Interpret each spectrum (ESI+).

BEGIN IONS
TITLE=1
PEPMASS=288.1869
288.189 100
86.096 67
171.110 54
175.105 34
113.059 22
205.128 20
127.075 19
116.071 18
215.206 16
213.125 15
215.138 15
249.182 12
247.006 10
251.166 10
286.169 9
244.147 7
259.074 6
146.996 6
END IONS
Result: By mass alone: 86.096 C5H12N+. Retention time: 137 s.

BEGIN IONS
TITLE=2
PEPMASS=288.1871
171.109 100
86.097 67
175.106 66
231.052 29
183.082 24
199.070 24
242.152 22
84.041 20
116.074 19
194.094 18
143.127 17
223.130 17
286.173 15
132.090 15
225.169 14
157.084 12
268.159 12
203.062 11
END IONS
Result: Best ion formula, uncertain: C13H26N3O4+. A better scan would help confirm this. Retention time: 137 s.

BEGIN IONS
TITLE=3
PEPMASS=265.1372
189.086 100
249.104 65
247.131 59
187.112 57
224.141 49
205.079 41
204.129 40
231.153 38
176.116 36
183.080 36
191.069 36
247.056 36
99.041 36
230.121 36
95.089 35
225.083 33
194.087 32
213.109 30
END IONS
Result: Neutral losses: H2O to 247.131, H2S to 231.153. Retention time: 160 s.

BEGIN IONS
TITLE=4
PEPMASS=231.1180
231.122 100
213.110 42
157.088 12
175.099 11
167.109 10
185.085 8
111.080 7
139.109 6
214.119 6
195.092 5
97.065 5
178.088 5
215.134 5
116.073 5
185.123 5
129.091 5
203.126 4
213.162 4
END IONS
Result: Neutral losses: H2O to 213.110, CO to 203.126. Retention time: 167 s.

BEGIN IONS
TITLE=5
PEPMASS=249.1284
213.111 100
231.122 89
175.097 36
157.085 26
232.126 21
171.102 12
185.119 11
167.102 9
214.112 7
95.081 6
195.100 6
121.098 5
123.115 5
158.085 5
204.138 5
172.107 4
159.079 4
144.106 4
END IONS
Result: Neutral losses: H2O to 231.122, 2 H2O to 213.111. Retention time: 169 s.

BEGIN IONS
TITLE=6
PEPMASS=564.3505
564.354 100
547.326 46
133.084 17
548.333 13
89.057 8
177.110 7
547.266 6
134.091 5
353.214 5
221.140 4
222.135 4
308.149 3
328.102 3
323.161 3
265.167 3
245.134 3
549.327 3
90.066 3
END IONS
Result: Composition C24H54NO13+; not identified further. Retention time: 181 s.

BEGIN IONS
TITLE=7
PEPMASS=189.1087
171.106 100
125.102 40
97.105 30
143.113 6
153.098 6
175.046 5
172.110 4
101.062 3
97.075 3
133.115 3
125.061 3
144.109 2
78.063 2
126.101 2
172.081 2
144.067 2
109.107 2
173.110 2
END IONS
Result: Composition C9H17O4+; not identified further. A better scan would help confirm this. Retention time: 196 s.

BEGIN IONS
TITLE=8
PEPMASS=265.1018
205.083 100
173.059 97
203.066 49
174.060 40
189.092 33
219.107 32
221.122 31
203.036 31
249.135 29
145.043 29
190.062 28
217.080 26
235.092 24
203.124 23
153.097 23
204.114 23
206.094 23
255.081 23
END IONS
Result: Neutral losses: CH2O to 235.092, C2H4O2 to 205.083. Retention time: 230 s.

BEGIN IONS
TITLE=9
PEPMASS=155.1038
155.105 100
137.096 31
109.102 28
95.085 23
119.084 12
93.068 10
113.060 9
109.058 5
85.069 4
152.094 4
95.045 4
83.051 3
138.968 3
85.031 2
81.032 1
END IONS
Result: Neutral losses: H2O to 137.096, 2 H2O to 119.084. Retention time: 231 s.

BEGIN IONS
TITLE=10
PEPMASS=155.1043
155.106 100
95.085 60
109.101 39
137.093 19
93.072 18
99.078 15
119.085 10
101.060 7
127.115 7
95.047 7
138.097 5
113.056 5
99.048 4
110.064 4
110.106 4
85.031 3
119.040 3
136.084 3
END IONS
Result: Likely formula C9H14O2 ([M+H]+, ion C9H15O2+). A better scan would help confirm this. (p = 0.71). Retention time: 231 s.
Peaks:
- 155.106: precursor
- 119.085: C9H11+ loss of 2 H2O
- 109.101: C8H13+ loss of CH2O2
- 101.060: C5H9O2+ loss of C4H6
- 95.085: C7H11+ loss of C2H4O2
Chance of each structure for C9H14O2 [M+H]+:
- 5-pent-1-enyloxolan-2-one, CCCC=CC1CCC(=O)O1 (10%)
- 5-(3-methylbut-1-enyl)oxolan-2-one, CC(C)C=CC1CCC(=O)O1 (3%)
- other (87%)

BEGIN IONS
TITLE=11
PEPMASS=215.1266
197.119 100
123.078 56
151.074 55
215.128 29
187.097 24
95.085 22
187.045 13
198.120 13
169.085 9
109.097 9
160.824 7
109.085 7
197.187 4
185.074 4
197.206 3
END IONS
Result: Best ion formula, uncertain: C11H19O4+. (p = 0.75). Retention time: 234 s.
Peaks:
- 215.128: precursor
- 197.119: C11H17O3+ loss of H2O
- 187.097: C9H15O4+ loss of C2H4
- 169.085: C9H13O3+ loss of C2H6O
- 151.074: C9H11O2+ loss of C2H8O2
- 95.085: C7H11+

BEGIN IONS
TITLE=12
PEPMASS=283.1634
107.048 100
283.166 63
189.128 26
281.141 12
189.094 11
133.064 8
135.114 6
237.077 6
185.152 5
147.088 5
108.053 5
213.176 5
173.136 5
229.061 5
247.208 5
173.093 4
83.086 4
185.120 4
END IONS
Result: Tentative formulas, best first: C14H23N2O4+ (65% of fragment height). Retention time: 269 s.

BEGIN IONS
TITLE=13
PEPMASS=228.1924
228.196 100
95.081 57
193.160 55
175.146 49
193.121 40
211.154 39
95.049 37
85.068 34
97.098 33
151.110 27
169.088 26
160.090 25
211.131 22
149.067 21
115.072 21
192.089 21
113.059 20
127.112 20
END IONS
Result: Composition C13H26NO2+; not identified further. A better scan would help confirm this. Much of the strong signal is not assigned to this ion. Retention time: 272 s.

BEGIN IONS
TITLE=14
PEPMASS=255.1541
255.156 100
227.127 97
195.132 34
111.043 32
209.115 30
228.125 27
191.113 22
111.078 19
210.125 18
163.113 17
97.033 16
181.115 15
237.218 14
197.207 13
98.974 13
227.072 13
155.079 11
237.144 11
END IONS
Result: Neutral losses: H2O to 237.144, C2H6O to 209.115. Retention time: 273 s.

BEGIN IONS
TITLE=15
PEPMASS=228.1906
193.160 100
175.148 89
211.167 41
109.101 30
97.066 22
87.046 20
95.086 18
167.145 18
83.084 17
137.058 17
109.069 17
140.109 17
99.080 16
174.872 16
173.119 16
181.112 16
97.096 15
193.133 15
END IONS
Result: Neutral losses: NH3 to 211.167. Retention time: 276 s.

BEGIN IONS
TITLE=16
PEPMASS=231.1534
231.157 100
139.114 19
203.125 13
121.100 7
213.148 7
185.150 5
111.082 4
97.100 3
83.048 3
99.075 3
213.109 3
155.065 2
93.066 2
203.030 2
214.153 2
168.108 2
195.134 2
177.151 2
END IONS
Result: Neutral losses: C2H4 to 203.125, 2 H2O to 195.134, CH2O2 to 185.150. By mass alone: 139.114 C9H15O+, 111.082 C7H11O+. Retention time: 286 s.

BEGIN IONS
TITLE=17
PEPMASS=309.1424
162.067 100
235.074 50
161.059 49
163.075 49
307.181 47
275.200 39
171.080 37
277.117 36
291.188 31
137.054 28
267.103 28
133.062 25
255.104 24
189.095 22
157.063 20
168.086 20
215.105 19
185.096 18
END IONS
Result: Tentative formulas, best first: C15H21N2O5+ (63% of fragment height). Retention time: 293 s.

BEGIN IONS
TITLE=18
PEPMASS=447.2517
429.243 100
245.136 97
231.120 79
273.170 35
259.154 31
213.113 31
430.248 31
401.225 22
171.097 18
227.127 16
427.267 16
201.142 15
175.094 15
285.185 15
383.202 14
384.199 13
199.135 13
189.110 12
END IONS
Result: Neutral losses: H2O to 429.243. Retention time: 301 s.

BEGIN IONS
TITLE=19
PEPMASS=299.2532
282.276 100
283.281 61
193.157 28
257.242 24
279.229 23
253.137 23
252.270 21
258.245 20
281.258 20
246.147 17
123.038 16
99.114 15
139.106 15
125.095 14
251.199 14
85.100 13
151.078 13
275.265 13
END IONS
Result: Not annotated. Retention time: 338 s.

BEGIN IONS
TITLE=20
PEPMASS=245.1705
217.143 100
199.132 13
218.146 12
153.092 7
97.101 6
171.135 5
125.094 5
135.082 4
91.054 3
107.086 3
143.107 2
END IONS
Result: [M+H]+ of C13H24O4, probably Diethyl azelate, CCOC(=O)CCCCCCCC(=O)OCC. (p = 0.82). Retention time: 341 s.
Peaks:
- 217.143: C11H21O4+ loss of C2H4
- 199.132: C11H19O3+ loss of C2H6O
- 97.101: C7H13+
Chance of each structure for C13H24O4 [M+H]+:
- Diethyl azelate, CCOC(=O)CCCCCCCC(=O)OCC (82%)
- other (18%)

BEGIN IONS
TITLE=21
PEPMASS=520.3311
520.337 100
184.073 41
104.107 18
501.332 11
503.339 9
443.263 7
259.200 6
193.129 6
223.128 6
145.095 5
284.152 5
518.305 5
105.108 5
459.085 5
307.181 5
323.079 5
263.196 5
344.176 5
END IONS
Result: Best ion formula, uncertain: C26H51NO7P+. A better scan would help confirm this. Retention time: 345 s.

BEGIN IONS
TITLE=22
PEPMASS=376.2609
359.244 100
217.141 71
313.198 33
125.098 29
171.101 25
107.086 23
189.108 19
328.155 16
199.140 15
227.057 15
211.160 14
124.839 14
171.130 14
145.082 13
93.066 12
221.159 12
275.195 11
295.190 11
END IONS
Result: By mass alone: 125.098 C8H13O+, 107.086 C8H11+. Retention time: 348 s.

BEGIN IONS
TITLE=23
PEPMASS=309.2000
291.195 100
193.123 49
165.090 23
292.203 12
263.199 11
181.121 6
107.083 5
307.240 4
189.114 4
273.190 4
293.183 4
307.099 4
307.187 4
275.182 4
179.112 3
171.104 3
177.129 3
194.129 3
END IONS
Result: Likely formula C18H28O4 ([M+H]+, ion C18H29O4+). (p = 0.70). Retention time: 351 s.
Peaks:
- 291.195: C18H27O3+ loss of H2O
- 263.199: C17H27O2+ loss of CH2O2
- 193.123: C12H17O2+
- 189.114: C9H17O4+
- 181.121: C11H17O2+
- 165.090: C10H13O2+

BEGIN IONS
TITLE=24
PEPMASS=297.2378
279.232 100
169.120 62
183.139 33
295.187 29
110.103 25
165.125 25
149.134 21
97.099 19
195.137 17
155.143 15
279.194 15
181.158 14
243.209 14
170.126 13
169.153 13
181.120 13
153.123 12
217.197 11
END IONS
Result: Best ion formula, uncertain: C18H33O3+. A better scan would help confirm this. Retention time: 382 s.

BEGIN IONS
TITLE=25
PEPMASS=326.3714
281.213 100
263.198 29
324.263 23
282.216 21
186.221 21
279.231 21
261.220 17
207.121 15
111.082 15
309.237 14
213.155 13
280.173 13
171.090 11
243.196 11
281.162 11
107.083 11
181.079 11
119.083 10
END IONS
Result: By mass alone: 111.082 C7H11O+. Retention time: 387 s.

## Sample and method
Organism: Mus musculus
Instrument: maXis
Preparation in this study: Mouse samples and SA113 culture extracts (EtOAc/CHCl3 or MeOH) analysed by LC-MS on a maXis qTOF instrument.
Group: G2
Study: Staphylococcus aureus SA113 - Mice atopic dermatitis experiments
Repository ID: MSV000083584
